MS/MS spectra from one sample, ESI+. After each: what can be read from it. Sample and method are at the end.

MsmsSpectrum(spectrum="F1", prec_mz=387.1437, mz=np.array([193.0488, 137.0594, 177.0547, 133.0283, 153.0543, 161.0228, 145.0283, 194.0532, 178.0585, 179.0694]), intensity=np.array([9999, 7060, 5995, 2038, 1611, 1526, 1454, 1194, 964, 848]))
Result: Likely formula C21H22O7 ([M+H]+, ion C21H23O7+). Estimated probability 0.90. It comes off at 206 s.
Annotated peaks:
- 133.0283 = C8H5O2+
- 137.0594 = C8H9O2+
- 145.0283 = C9H5O2+
- 153.0543 = C8H9O3+
- 161.0228 = C9H5O3+
- 177.0547 = C10H9O3+
- 179.0694 = C10H11O3+
- 193.0488 = C10H9O4+

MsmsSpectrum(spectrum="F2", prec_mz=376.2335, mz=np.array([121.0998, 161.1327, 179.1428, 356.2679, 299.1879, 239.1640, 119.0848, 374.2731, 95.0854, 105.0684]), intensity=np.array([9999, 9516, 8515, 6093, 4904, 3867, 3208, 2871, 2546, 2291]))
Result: Likely formula C18H30O7 ([M+NH4]+, ion C18H34NO7+). A better scan would help confirm this. Estimated probability 0.91. It comes off at 209 s.
Annotated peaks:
- 95.0854 = C7H11+
- 119.0848 = C9H11+
- 121.0998 = C9H13+
- 161.1327 = C12H17+
- 179.1428 = C12H19O+
- 239.1640 = C14H23O3+

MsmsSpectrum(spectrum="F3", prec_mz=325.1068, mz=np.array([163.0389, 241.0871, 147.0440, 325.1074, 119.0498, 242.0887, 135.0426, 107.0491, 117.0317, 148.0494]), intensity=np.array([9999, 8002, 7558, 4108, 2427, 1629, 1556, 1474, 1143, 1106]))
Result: Small ions: 107.0491 C7H7O+. No confident formula. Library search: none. It comes off at 211 s.

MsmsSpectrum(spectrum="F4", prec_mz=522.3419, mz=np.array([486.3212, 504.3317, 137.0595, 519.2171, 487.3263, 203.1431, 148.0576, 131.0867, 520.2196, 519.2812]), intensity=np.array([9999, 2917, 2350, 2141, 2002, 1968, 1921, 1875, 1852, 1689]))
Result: Ion formula probably C29H48NO7+. Estimated probability 0.83. It comes off at 215 s.
Annotated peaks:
- 137.0595 = C8H9O2+
- 203.1431 = C14H19O+
- 486.3212 = C29H44NO5+
- 504.3317 = C29H46NO6+

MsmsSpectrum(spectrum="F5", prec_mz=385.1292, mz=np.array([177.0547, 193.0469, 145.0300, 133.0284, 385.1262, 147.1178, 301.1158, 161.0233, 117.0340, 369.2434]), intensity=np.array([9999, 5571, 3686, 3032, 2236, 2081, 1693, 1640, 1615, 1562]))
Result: No confident formula. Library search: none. It comes off at 217 s.

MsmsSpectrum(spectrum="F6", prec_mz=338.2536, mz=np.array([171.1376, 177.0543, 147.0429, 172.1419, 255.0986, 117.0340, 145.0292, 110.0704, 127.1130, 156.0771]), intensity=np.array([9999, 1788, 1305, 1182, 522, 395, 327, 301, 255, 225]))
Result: Formula candidates: C16H36NO6+ (49% of fragment height). The first would be C16H32O6 as [M+NH4]+. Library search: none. It comes off at 220 s.

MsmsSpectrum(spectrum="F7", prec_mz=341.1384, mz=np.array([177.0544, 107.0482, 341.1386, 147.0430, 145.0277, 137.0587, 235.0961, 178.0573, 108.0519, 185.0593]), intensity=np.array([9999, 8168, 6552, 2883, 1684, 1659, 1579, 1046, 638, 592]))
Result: Tentatively COc1cc(C=CC(=O)CC(=O)CCc2ccc(O)cc2)ccc1O (C20H20O5, [M+H]+). Estimated probability 0.53. It comes off at 227 s.
Annotated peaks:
- 107.0482 = C7H7O+
- 137.0587 = C8H9O2+
- 145.0277 = C9H5O2+
- 147.0430 = C9H7O2+
- 177.0544 = C10H9O3+
- 185.0593 = C12H9O2+
- 235.0961 = C13H15O4+
- 341.1386 = precursor
Candidates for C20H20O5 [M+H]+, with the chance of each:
- COc1cc(C=CC(=O)CC(=O)CCc2ccc(O)cc2)ccc1O (0.53)
- something else (0.47)

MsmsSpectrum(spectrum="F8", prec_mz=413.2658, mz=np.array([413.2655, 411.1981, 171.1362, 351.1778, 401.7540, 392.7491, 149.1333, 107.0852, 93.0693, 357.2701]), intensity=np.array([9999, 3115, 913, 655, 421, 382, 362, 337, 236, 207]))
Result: The ion is C24H38NaO4+. A better scan would help confirm this. It comes off at 232 s.

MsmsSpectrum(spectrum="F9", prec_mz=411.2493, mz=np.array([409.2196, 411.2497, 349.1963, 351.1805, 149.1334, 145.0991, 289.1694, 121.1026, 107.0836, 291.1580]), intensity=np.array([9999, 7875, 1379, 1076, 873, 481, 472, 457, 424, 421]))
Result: Ion formula probably C24H36NaO4+. A better scan would help confirm this. It comes off at 236 s.

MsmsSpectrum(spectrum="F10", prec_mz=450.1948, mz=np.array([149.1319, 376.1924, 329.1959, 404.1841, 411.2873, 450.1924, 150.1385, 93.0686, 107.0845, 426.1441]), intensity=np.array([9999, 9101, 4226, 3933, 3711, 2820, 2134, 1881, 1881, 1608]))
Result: Precursor loses C2H2O3 to 376.1924. Small ions: 149.1319 C11H17+. No confident formula. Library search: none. It comes off at 239 s.

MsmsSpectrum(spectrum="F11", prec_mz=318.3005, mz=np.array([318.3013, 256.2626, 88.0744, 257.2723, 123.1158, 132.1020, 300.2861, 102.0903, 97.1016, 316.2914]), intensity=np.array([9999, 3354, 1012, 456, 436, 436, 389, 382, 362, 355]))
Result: Small ions: 132.1020 C6H14NO2+. No confident formula. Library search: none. It comes off at 241 s.

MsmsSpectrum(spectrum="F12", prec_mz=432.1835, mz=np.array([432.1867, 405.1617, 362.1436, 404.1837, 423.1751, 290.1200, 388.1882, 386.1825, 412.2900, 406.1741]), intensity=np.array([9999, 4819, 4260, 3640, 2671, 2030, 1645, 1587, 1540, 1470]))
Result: No confident formula. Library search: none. It comes off at 241 s.

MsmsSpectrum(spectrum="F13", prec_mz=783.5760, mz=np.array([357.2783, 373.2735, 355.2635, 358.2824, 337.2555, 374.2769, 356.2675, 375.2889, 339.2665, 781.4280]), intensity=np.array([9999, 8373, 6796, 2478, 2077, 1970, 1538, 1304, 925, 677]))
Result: [M+H]+ of C48H78O8; a weak lead is CC(CCC(=O)O)C1CCC2C3C(O)CC4CC(OC(=O)CCC(C)C5CCC6C7C(O)CC8CC(O)CCC8(C)C7CC(O)C56C)CCC4(C)C3CCC12C or something close to it. Estimated probability 0.51. It comes off at 253 s.
Annotated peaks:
- 339.2665 = C24H35O+
- 357.2783 = C24H37O2+
- 373.2735 = C24H37O3+
- 375.2889 = C24H39O3+
Candidates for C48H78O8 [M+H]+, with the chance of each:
- CC(CCC(=O)O)C1CCC2C3C(O)CC4CC(OC(=O)CCC(C)C5CCC6C7C(O)CC8CC(O)CCC8(C)C7CC(O)C56C)CCC4(C)C3CCC12C (0.38)
- CC(CCC(=O)OC1CCC2(C)C(C1)CC(O)C1C2CC(O)C2(C)C(C(C)CCC(=O)O)CCC12)C1CCC2C3CCC4CC(O)CCC4(C)C3CC(O)C12C (0.10)
- CC(CCC(=O)OC1CCC2(C)C(C1)CC(O)C1C2CC(O)C2(C)C(C(C)CCC(=O)O)CCC12)C1CCC2C3C(O)CC4CC(O)CCC4(C)C3CCC12C (0.07)
- something else (0.45)

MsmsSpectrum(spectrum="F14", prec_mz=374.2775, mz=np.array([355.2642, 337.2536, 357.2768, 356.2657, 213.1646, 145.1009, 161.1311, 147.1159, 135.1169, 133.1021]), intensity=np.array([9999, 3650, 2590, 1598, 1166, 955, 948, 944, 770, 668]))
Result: Ion formula probably C24H37O3+. What was isolated is the M+1 isotope of that ion. It comes off at 254 s.

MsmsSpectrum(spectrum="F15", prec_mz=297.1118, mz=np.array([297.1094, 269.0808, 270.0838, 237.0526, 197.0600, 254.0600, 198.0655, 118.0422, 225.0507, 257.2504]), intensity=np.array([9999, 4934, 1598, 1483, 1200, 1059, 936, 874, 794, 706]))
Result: Likely formula C18H16O4 ([M+H]+, ion C18H17O4+). It comes off at 255 s.

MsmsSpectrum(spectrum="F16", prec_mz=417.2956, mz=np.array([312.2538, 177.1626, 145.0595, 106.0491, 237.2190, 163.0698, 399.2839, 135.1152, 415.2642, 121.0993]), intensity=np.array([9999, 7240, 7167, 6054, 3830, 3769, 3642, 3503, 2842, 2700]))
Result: Likely formula C21H40N2O6 ([M+H]+, ion C21H41N2O6+). Likely class: Carboxylic acids and derivatives. Estimated probability 0.96. It comes off at 270 s.
Annotated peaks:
- 106.0491 = C3H8NO3+
- 145.0595 = C5H9N2O3+
- 163.0698 = C5H11N2O4+
- 177.1626 = C13H21+
- 399.2839 = C21H39N2O5+
Candidates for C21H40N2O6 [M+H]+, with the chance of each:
- CCCCCCCCCCCCCC(O)CC(=O)NCC(=O)NC(CO)C(=O)O (in silico) (0.11)
- CC(C)CCCCCCCCCCC(O)CC(=O)NCC(=O)NC(CO)C(=O)O (in silico) (0.05)
- something else (0.84)

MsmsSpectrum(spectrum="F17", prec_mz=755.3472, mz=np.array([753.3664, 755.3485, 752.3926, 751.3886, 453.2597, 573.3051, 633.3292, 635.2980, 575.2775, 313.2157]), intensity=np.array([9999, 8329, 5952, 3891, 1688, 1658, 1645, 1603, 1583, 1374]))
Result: No confident formula. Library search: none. It comes off at 273 s.

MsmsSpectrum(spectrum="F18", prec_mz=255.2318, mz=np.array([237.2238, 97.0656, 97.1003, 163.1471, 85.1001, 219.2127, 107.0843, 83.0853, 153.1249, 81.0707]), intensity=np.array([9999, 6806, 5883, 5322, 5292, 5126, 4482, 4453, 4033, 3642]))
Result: The ion is C16H31O2+. It comes off at 276 s.

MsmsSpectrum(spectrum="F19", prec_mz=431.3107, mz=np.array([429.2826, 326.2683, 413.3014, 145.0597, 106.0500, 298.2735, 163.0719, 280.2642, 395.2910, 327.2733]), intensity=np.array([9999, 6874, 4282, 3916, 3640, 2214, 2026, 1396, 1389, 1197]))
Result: Likely formula C22H42N2O6 ([M+H]+, ion C22H43N2O6+). It comes off at 286 s.

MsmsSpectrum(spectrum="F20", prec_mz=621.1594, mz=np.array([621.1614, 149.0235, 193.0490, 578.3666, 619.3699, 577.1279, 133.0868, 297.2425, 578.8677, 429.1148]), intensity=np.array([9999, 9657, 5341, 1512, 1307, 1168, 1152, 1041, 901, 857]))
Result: Likely formula C32H28O13 ([M+H]+, ion C32H29O13+). Estimated probability 0.75. It comes off at 288 s.
Annotated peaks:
- 149.0235 = C8H5O3+
- 193.0490 = C10H9O4+
- 429.1148 = C22H21O9+
- 621.1614 = precursor
Candidates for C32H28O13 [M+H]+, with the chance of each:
- O=C1OCCOCCOC(=O)c2ccc(cc2)C(=O)OCCOC(=O)c2ccc(cc2)C(=O)OCCOC(=O)c2ccc1cc2 (0.44)
- something else (0.56)

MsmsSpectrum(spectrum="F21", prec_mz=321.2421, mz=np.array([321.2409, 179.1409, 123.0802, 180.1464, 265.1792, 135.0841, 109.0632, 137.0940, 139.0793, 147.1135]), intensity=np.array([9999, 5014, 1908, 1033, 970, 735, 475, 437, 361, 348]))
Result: Ion formula probably C20H33O3+. It comes off at 288 s.

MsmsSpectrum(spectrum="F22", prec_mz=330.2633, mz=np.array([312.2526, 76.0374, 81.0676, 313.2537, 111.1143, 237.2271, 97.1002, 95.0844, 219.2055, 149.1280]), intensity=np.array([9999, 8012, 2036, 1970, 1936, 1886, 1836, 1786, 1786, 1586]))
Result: Precursor loses H2O to 312.2526. Small ions: 97.1002 C7H13+. No confident formula. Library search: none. It comes off at 297 s.

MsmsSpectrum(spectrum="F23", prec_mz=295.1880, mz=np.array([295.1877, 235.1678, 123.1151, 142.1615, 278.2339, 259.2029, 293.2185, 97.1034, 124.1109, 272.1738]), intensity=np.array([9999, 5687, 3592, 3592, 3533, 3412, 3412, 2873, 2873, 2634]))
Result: Ion formula probably C15H28NaO4+. It comes off at 301 s.

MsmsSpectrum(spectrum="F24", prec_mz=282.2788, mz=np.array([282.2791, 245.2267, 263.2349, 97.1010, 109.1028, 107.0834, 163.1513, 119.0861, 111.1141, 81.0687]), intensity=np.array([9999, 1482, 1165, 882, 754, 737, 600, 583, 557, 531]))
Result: Ion formula probably C18H36NO+. It comes off at 301 s.

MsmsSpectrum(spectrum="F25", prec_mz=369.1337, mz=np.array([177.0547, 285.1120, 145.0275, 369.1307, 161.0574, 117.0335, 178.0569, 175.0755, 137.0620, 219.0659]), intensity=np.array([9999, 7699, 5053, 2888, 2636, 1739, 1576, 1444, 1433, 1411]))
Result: No confident formula. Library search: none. It comes off at 302 s.

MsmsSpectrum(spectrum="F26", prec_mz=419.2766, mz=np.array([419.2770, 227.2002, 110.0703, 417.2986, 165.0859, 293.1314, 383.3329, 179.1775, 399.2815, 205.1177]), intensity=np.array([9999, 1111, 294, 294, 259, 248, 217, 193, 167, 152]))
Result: Ion formula probably C23H40NaO5+. Another ion of the same compound would help confirm this. It comes off at 321 s.

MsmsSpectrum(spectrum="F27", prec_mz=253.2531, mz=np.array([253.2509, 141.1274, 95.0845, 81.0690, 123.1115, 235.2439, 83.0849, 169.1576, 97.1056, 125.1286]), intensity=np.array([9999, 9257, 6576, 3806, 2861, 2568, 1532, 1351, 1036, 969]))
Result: Ion formula probably C17H33O+. The call may need more than this one scan. Estimated probability 0.63. It comes off at 335 s.
Annotated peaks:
- 81.0690 = C6H9+
- 83.0849 = C6H11+
- 95.0845 = C7H11+
- 141.1274 = C9H17O+
- 169.1576 = C11H21O+
- 253.2509 = precursor

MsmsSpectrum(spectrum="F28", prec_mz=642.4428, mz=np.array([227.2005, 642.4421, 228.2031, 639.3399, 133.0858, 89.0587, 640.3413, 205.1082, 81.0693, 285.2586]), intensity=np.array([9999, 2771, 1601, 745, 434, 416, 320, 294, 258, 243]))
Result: Likely formula C31H60O12 ([M+NH4]+, ion C31H64NO12+). Estimated probability 0.80. It comes off at 336 s.
Annotated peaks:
- 89.0587 = C4H9O2+
- 133.0858 = C6H13O3+
- 227.2005 = C14H27O2+
- 642.4421 = precursor
Candidates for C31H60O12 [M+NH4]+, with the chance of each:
- CCCCCCCCCCCC(=O)OCCOCCOCCOCCOCCOCCOCCOCCOCCC(=O)O (0.48)
- CCCCCCCCCCCC(=O)OCCOCCOCCOCCOCCOCCOCCOCCOCC(=O)OC (0.18)
- something else (0.34)

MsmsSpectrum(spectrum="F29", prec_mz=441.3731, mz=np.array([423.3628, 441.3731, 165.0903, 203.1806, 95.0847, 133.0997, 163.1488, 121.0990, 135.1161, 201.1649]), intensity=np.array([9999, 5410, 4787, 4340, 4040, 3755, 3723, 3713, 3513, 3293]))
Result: The ion is C30H49O2+. Likely class: Prenol lipids. Estimated probability 1.00. It comes off at 336 s.
Annotated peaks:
- 95.0847 = C7H11+
- 135.1161 = C10H15+
- 165.0903 = C10H13O2+

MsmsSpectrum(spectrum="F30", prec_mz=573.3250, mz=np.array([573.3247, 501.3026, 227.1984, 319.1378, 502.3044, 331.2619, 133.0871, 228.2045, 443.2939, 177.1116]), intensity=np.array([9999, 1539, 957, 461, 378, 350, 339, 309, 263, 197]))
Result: No confident formula. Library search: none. It comes off at 339 s.

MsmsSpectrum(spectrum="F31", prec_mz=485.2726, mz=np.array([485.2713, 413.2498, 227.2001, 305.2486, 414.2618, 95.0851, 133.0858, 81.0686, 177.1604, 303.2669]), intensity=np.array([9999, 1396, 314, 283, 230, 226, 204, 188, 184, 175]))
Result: Small ions: 133.0858 C6H13O3+, 95.0851 C7H11+. No confident formula. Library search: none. It comes off at 343 s.

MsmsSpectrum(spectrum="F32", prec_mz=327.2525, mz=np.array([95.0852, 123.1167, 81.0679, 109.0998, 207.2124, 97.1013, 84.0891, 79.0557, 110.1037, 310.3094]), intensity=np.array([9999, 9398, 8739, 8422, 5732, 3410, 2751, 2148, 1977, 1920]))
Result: The ion is C19H35O4+. It comes off at 346 s.

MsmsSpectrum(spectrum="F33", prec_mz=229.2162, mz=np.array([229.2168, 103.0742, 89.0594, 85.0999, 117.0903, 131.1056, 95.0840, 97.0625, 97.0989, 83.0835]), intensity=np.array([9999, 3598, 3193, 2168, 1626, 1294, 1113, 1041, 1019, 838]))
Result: Likely formula C14H28O2 ([M+H]+, ion C14H29O2+). A better scan would help confirm this. Estimated probability 0.80. It comes off at 360 s.
Annotated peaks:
- 85.0999 = C6H13+
- 103.0742 = C5H11O2+
- 117.0903 = C6H13O2+
- 131.1056 = C7H15O2+
- 229.2168 = precursor
Candidates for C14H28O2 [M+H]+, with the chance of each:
- Methyl tridecanoate, CCCCCCCCCCCCC(=O)OC (0.35)
- Ethyl dodecanoate, CCCCCCCCCCCC(=O)OCC (0.10)
- Dodecyl acetate, CCCCCCCCCCCCOC(C)=O (0.07)
- something else (0.48)

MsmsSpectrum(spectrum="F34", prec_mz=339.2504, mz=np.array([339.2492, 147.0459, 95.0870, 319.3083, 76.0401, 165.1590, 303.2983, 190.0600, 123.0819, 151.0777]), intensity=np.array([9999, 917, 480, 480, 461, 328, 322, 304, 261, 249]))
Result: No confident formula. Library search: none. It comes off at 361 s.

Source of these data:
Organism: Homo sapiens
Mass spectrometer: maXis
Study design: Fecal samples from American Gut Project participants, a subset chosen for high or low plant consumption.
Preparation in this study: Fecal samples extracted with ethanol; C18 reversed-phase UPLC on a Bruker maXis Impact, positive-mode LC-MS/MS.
Material: feces
Extract: ethanol
Method: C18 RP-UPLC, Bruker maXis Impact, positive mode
Data set: AGP high/low plant consumption subset
Repository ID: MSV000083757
